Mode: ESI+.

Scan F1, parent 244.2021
244.2022 100 C12H26N3O2+ (precursor)
100.1121 91 C6H14N+
209.1649 29 C12H21N2O+ (loss of H2O + NH3)
227.1756 23 C12H23N2O2+ (loss of NH3)
128.0707 6 C6H10NO2+
117.1386 5 C6H17N2+
226.1070 4
100.0758 4 C5H10NO+
83.0857 3
111.0440 3
112.0756 2
190.0867 2
208.0966 2
227.0896 2
98.0600 2
126.0550 2
110.0602 2
124.0756 2
152.0699 1
209.0804 1
156.1022 1
166.0864 1
Annotation: Tentatively N'-(6-aminohexyl)hexanediamide, NCCCCCCNC(=O)CCCCC(N)=O (C12H25N3O2, [M+H]+). Estimated probability 0.51. RT = 63 s.
Structure candidates for C12H25N3O2 [M+H]+, most likely first: 0.51 N'-(6-aminohexyl)hexanediamide, NCCCCCCNC(=O)CCCCC(N)=O; 0.49 none of these

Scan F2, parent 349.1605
331.1531 100
135.0442 82 C8H7O2+
195.0647 70
194.0814 68
134.0601 48 C8H8NO+
235.1087 44 C12H15N2O3+
313.1418 42
254.1028 35 C12H16NO5+ (loss of C2H9NO3)
128.0708 33 C6H10NO2+
110.0602 32 C6H8NO+
152.0709 32 C8H10NO2+
236.0922 31 C12H14NO4+
295.1298 27 C14H19N2O5+ (loss of 3 H2O)
180.0654 25 C9H10NO3+
193.0979 24
82.0654 22 C5H8N+
138.0549 21 C7H8NO2+
86.0601 21 C4H8NO+
176.0706 20 C10H10NO2+
212.0916 19 C10H14NO4+
271.1291 19 C12H19N2O5+ (loss of C2H6O3)
124.0760 19 C7H10NO+
Annotation: Ion C14H25N2O8+, likely [M+H]+ of C14H24N2O8; structure open. Estimated probability 0.91. RT = 58 s

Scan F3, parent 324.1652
130.0864 100 C6H12NO2+
292.1398 68 C12H22NO7+ (loss of CH4O)
306.1566 66
87.0442 44 C4H7O2+
307.1283 44
111.0441 38 C6H7O2+
146.0812 38 C6H12NO3+
85.0285 37 C4H5O2+
84.0446 26 C4H6NO+
116.0708 26 C5H10NO2+
306.1002 24
138.1277 23 C9H16N+
274.1299 21
98.0603 20 C5H8NO+
83.0494 20 C5H7O+
113.0598 19 C6H9O2+
127.0393 19 C6H7O3+
139.0393 19 C7H7O3+
99.0442 19 C5H7O2+
101.0597 19 C5H9O2+
97.0286 18 C5H5O2+
115.0390 17 C5H7O3+
Annotation: Ion C13H26NO8+, likely [M+H]+ of C13H25NO8; structure open. Estimated probability 0.86. RT = 60 s

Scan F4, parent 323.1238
307.1298 100
307.0925 39 C14H15N2O6+ (loss of CH4)
308.1188 34
307.1662 28
289.1179 26
279.1342 22 C14H19N2O4+ (loss of CO2)
262.1078 18 C14H16NO4+ (loss of CH3NO2)
279.0977 17 C13H15N2O5+ (loss of C2H4O)
290.1042 16
261.1227 15 C14H17N2O3+ (loss of CH2O3)
85.0285 15 C4H5O2+
263.1399 14
83.0494 14 C5H7O+
265.1180 13 C13H17N2O4+ (loss of C2H2O2)
111.0440 13 C6H7O2+
263.1071 12
87.0443 11 C4H7O2+
81.0337 11 C5H5O+
110.0603 11 C6H8NO+
293.1134 11 C14H17N2O5+ (loss of CH2O)
136.0757 10 C8H10NO+
140.0706 10 C7H10NO2+
Annotation: Composition C15H19N2O6+; not identified further. This scan alone may not settle the call. Estimated probability 0.94. RT = 67 s

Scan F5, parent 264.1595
264.1597 100 C15H22NO3+ (precursor)
246.1122 13
144.0655 8 C6H10NO3+
111.0442 7 C6H7O2+
232.1174 7
126.0550 7 C6H8NO2+
104.0706 7 C4H10NO2+
214.1073 5
85.0285 5 C4H5O2+
84.0446 5 C4H6NO+
129.0546 5 C6H9O3+
128.0707 4 C6H10NO2+
196.0968 4 C10H14NO3+ (loss of C5H8)
197.0810 4
83.0493 4 C5H7O+
218.1175 4 C13H16NO2+ (loss of C2H6O)
86.0602 3 C4H8NO+
246.1533 3
110.0602 3 C6H8NO+
146.0812 3 C6H12NO3+
98.0600 3 C5H8NO+
140.0707 3 C7H10NO2+
Annotation: Composition C15H22NO3+; not identified further. Estimated probability 0.95. RT = 64 s

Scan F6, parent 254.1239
254.1213 100 C9H20NO7+ (precursor)
169.0497 75 C8H9O4+ (loss of CH11NO3)
171.0141 72
127.0391 46 C6H7O3+
201.0759 45 C9H13O5+ (loss of 2 H2O + NH3)
141.0547 36 C7H9O3+
236.0912 25
109.0285 22 C6H5O2+
187.0602 21 C8H11O5+ (loss of CH9NO2)
223.1079 18
81.0338 18 C5H5O+
99.0442 18 C5H7O2+
171.0652 16 C8H11O4+ (loss of CH9NO3)
153.0036 15 C3H5O7+
236.1282 15
85.0287 14 C4H5O2+
208.0963 13
145.0499 13 C6H9O4+
87.0442 12 C4H7O2+
97.0284 12 C5H5O2+
123.0445 11 C7H7O2+
237.0967 11
Annotation: Best ion formula, uncertain: C9H20NO7+. Another ion of the same compound would help confirm this. Estimated probability 0.78. RT = 60 s

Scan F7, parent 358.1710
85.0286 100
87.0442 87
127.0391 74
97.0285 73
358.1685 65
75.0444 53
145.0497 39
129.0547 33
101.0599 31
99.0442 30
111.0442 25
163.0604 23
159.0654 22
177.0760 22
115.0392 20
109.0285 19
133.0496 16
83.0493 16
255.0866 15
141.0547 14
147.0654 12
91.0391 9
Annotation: Small ions: 163.0604 C6H11O5+, 147.0654 C6H11O4+, 145.0497 C6H9O4+, 141.0547 C7H9O3+, 133.0496 C5H9O4+, 129.0547 C6H9O3+, 127.0391 C6H7O3+, 115.0392 C5H7O3+, 111.0442 C6H7O2+, 109.0285 C6H5O2+, 101.0599 C5H9O2+, 99.0442 C5H7O2+, 97.0285 C5H5O2+, 91.0391 C3H7O3+, 87.0442 C4H7O2+, 85.0286 C4H5O2+, 83.0493 C5H7O+, 75.0444 C3H7O2+. Often a marker: 163.0604 (hexose oxonium); isomers are possible. RT = 61 s

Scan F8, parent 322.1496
176.0919 100 C7H14NO4+
87.0442 18 C4H7O2+
135.0441 12 C8H7O2+
140.0707 11 C7H10NO2+
290.1235 11 C12H20NO7+ (loss of CH4O)
97.0285 9 C5H5O2+
195.0653 8 C10H11O4+
112.0758 7 C6H10NO+
126.0549 7 C6H8NO2+
305.1141 6
190.1074 6 C8H16NO4+
138.0550 6 C7H8NO2+
146.0813 6 C6H12NO3+
83.0493 5 C5H7O+
98.0603 5 C5H8NO+
152.0710 5 C8H10NO2+
286.1295 5 C13H20NO6+ (loss of 2 H2O)
304.1195 5
110.0601 5 C6H8NO+
111.0439 5 C6H7O2+
130.0864 4 C6H12NO2+
181.0500 4
Annotation: Ion C13H24NO8+, likely [M+H]+ of C13H23NO8; structure open. Estimated probability 0.83. RT = 61 s

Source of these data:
Source given for the study: environmental samples
Mass spectrometer: Q Exactive
Study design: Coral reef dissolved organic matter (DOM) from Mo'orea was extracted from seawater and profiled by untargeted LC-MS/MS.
Setting: coral reef, Mo'orea
Material: seawater DOM (PPL extract)
Method: Q Exactive LC-MS/MS, PPL extract
Dataset: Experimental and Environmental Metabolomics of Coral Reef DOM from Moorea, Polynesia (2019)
